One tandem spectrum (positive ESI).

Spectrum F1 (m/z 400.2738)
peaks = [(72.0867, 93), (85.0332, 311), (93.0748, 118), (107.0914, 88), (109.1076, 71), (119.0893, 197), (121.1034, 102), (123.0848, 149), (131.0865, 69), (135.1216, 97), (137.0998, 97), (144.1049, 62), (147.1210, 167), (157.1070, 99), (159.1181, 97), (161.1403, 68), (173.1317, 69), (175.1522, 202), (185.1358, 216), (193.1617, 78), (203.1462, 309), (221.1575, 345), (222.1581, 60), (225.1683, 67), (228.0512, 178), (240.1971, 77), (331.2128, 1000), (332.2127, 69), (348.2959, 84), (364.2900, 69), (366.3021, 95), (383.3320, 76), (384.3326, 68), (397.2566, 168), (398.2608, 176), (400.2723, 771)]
Ion formula C21H38NO6+; adduct and structure open. This scan alone may not settle the call. Eluted at 4.7 min.

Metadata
Species: Mus musculus
Mass spectrometer: impact
Sample metadata: latitude and longitude as deposited: 32.84 N, 117.26 W; health: Chagas disease (infected); time: day 17 post-infection; treatment: Trypanosoma cruzi infection (CL+Luc); infection phase: post; extract: 50% methanol; material: feces; method: LC-MS C18 positive ESI, maXis Impact
MassIVE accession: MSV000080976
